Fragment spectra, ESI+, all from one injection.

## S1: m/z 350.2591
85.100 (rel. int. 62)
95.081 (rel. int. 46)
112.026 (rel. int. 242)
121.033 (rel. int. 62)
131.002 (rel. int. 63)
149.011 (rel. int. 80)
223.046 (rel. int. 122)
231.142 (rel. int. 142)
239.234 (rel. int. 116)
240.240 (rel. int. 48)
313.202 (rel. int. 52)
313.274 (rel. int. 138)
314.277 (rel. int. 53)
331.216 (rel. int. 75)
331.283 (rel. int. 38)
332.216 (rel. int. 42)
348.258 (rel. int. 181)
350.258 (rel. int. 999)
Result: Low-mass fragments fit 85.100 C6H13+. tR 569 s.

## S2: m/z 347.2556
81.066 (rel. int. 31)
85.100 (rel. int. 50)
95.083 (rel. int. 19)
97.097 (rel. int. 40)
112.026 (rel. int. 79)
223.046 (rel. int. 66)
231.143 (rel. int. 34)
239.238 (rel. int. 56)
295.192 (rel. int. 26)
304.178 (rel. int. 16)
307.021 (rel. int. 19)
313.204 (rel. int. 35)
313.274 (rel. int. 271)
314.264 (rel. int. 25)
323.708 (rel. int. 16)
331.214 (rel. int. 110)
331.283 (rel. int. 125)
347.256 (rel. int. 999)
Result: Low-mass fragments fit 85.100 C6H13+. tR 571 s.

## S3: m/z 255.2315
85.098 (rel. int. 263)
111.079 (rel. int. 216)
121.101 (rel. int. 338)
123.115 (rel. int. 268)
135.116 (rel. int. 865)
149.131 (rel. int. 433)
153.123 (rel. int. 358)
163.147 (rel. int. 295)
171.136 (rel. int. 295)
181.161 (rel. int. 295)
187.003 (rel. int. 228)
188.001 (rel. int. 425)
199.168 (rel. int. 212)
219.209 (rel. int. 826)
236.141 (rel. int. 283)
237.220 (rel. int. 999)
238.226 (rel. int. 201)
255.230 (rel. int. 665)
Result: Precursor loses H2O to 237.220, 2 H2O to 219.209, C4H8 to 199.168. Composition C16H31O2+; not identified further. Much of the strong signal is not assigned to this ion. tR 573 s.

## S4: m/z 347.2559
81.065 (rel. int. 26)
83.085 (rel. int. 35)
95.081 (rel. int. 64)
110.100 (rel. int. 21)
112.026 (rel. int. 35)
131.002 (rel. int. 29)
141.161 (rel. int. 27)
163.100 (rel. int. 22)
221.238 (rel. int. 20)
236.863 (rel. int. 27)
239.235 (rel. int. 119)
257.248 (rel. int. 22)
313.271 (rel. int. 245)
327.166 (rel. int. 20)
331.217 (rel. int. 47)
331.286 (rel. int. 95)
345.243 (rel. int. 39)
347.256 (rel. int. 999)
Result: Tentative composition C22H35O3+. Another ion of the same compound would help confirm this. tR 574 s.

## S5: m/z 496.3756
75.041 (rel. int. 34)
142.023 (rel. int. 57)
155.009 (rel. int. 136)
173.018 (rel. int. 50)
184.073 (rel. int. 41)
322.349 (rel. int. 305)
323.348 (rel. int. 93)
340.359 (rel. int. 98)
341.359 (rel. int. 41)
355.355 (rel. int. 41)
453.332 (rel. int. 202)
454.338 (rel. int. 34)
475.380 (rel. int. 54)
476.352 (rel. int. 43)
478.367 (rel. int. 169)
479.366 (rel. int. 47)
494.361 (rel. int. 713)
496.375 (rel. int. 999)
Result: Tentative composition C25H55NO6P+. This scan alone may not settle the call. tR 574 s.

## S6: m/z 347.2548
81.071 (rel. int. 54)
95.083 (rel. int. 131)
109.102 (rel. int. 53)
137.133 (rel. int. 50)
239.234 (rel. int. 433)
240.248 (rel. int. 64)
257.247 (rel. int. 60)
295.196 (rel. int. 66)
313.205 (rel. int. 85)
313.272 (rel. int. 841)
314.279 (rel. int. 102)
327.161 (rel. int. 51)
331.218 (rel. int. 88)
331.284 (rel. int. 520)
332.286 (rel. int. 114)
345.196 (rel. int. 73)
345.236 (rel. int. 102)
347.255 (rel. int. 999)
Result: Tentative composition C22H35O3+. Another ion of the same compound would help confirm this. Much of the strong signal is not assigned to this ion. tR 576 s.

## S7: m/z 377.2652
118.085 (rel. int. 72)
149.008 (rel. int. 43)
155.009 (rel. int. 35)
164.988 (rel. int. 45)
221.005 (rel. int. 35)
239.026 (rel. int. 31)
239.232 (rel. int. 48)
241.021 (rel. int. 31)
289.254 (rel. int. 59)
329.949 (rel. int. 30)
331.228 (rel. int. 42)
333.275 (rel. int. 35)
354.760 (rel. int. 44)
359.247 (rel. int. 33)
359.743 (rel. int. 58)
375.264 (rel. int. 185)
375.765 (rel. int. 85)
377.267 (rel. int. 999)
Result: Precursor loses CO2 to 333.275. Low-mass fragments fit 118.085 C5H12NO2+. tR 577 s.

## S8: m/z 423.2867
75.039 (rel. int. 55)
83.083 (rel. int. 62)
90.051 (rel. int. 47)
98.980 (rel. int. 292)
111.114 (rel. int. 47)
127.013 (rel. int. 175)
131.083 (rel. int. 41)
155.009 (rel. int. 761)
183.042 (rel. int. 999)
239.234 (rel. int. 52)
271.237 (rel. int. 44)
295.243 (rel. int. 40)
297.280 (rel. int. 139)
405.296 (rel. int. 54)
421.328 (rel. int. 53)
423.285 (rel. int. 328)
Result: Tentative composition C21H44O6P+. This scan alone may not settle the call. Estimated probability 0.78. tR 577 s.

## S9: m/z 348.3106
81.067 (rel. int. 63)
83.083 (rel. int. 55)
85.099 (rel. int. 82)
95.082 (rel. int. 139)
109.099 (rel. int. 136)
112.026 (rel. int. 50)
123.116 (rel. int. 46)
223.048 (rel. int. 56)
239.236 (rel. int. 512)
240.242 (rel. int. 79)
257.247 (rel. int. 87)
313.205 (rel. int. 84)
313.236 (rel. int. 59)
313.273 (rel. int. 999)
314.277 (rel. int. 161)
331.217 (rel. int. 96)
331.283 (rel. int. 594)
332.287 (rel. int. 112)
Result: Precursor loses NH3 to 331.283, H2O + NH3 to 313.273. Tentatively the lipid MG 16:0 (C19H38O4, [M+NH4]+). Estimated probability 0.51. tR 578 s.

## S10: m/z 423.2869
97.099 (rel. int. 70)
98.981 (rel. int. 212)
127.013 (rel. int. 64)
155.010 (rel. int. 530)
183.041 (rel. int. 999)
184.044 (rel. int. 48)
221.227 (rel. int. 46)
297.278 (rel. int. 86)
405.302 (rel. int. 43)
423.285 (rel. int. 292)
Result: Tentative composition C21H44O6P+. This scan alone may not settle the call. Estimated probability 0.78. tR 578 s.

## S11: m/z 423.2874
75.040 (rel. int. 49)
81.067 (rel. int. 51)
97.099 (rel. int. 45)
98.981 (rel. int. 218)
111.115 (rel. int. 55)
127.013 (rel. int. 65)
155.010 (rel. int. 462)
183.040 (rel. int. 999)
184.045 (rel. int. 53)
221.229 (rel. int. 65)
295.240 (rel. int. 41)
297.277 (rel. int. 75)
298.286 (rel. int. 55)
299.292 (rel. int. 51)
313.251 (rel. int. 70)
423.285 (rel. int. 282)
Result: Tentative composition C21H44O6P+. This scan alone may not settle the call. Estimated probability 0.77. tR 579 s.

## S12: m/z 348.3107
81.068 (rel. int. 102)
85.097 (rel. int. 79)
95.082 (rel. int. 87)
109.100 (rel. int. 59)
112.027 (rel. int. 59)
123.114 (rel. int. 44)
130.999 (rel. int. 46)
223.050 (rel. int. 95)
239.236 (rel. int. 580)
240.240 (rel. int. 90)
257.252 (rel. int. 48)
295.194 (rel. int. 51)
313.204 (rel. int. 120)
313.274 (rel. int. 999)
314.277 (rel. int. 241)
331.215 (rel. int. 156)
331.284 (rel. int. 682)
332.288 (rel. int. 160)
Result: Precursor loses NH3 to 331.284. Composition C19H42NO4+; not identified further. This scan alone may not settle the call. tR 580 s.

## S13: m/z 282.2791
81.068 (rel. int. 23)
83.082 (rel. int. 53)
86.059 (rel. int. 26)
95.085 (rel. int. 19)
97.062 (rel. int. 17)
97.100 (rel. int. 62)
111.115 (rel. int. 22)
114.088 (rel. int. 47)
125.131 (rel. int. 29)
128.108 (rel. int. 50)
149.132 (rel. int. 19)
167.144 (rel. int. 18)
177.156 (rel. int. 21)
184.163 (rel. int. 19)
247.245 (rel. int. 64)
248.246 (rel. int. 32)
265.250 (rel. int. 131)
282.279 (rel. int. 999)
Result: Peaks explained: 265.250 C18H33O+, 97.100 C7H13+. Probably FA 18:1 amide, C18H35NO, as [M+H]+. tR 580 s.

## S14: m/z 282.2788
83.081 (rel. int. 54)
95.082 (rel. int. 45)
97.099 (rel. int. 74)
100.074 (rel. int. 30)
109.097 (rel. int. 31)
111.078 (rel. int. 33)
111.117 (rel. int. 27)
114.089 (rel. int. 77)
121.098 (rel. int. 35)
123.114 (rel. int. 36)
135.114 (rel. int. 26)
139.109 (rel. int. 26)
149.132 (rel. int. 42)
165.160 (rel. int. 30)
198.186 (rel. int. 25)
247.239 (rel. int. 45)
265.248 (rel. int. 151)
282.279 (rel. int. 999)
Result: Precursor loses H2O + NH3 to 247.239. Composition C18H36NO+; not identified further. This scan alone may not settle the call. tR 581 s.

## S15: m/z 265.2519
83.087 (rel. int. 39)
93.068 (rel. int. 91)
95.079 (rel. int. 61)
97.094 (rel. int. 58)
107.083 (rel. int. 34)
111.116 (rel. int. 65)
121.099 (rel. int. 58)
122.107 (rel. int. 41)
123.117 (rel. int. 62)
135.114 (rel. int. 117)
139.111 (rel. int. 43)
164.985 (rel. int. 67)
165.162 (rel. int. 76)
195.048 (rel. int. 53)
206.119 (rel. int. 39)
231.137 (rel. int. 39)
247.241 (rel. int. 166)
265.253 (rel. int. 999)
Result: Precursor loses H2O to 247.241. Composition C18H33O+; not identified further. May be an in-source fragment. tR 584 s.

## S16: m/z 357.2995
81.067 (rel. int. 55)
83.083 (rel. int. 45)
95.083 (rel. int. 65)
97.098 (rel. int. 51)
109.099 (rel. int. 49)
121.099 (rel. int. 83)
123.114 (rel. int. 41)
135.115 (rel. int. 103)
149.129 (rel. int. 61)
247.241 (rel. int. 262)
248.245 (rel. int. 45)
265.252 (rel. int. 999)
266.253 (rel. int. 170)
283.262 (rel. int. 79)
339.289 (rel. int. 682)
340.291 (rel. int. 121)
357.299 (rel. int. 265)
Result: Precursor loses H2O to 339.289. Composition C21H41O4+; not identified further. This scan alone may not settle the call. Estimated probability 0.98. tR 585 s.

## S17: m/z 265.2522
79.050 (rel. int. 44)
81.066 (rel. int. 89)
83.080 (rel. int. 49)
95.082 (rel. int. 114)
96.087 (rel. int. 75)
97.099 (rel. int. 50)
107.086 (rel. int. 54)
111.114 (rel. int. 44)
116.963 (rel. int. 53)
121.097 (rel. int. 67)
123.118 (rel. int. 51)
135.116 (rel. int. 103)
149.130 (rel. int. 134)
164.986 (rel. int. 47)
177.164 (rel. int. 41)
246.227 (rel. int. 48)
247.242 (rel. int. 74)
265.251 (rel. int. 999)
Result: Composition C18H33O+; not identified further. This scan alone may not settle the call. tR 585 s.

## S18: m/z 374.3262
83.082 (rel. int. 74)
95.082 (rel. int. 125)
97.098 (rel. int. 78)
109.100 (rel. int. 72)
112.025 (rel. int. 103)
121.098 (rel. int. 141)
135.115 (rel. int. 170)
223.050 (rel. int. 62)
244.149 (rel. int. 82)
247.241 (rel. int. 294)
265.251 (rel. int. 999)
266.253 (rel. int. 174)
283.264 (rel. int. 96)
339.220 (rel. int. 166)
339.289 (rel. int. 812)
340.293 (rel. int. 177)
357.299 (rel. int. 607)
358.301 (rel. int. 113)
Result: Precursor loses NH3 to 357.299, H2O + NH3 to 339.289. Ion C21H44NO4+, likely [M+NH4]+ of C21H40O4; structure open. This scan alone may not settle the call. Estimated probability 0.79. tR 586 s.

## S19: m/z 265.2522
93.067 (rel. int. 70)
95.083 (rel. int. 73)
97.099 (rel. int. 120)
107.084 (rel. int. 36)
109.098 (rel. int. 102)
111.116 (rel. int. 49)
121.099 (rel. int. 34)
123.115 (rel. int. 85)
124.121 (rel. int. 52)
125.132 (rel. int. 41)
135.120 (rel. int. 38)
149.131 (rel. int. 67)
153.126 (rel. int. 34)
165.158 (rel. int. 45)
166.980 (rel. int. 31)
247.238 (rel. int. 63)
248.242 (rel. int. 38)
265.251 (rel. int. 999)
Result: Composition C18H33O+; not identified further. May be an in-source fragment. tR 586 s.

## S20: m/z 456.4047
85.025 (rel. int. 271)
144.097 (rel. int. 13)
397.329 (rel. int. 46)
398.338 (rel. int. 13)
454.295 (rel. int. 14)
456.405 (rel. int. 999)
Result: Precursor loses C3H9N to 397.329. Composition C27H54NO4+; not identified further. This scan alone may not settle the call. tR 587 s.

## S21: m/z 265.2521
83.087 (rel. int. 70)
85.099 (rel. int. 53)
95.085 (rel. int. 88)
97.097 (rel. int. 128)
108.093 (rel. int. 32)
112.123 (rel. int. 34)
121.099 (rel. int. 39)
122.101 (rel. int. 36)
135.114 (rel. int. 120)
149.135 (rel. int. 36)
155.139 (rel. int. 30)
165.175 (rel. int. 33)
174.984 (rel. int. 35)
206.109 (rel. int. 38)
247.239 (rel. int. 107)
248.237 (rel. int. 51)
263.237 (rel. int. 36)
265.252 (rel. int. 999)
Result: Composition C18H33O+; not identified further. May be an in-source fragment. tR 587 s.

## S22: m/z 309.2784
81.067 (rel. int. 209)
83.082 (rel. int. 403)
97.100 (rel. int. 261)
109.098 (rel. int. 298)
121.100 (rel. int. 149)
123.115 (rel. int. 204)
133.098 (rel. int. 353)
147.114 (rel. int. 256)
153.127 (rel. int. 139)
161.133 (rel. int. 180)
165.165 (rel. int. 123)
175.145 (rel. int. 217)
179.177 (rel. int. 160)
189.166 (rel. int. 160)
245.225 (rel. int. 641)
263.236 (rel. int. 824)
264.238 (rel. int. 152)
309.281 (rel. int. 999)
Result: Precursor loses C2H6O to 263.236. Low-mass fragments fit 153.127 C10H17O+, 123.115 C9H15+, 121.100 C9H13+, 97.100 C7H13+. tR 587 s.

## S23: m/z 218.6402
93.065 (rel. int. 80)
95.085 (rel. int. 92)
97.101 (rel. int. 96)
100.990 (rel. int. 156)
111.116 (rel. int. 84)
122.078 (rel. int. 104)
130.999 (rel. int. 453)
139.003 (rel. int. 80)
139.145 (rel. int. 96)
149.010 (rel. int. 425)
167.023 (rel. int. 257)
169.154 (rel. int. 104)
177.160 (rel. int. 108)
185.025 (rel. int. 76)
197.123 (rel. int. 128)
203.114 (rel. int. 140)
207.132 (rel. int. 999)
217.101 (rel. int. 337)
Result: No annotation. tR 589 s.

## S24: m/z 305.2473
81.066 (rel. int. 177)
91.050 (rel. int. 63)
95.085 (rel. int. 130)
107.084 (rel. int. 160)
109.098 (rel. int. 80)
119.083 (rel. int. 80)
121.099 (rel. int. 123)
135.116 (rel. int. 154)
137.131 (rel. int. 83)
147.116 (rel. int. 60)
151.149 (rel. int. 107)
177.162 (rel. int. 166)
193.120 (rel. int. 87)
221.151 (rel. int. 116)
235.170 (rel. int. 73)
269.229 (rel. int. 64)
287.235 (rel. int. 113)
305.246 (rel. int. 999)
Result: Precursor loses H2O to 287.235. Composition C20H33O2+; not identified further. tR 589 s.

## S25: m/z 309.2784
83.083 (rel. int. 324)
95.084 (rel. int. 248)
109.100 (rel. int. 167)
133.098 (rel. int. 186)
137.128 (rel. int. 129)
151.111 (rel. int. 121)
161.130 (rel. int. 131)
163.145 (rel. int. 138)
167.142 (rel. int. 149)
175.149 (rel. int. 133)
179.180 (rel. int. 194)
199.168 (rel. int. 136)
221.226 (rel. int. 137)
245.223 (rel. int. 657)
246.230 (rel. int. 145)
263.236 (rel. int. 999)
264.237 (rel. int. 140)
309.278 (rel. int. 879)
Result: Precursor loses C2H6O to 263.236. Composition C20H37O2+; not identified further. This scan alone may not settle the call. tR 589 s.

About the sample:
Organism: Mus musculus
Acquired on: maXis
Preparation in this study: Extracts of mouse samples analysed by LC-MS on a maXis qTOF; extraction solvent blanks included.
Model: MUP-uPA
Genotype: Iga knockout
Data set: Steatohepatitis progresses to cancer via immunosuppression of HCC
Tags: HCC, NAFLD, NASH
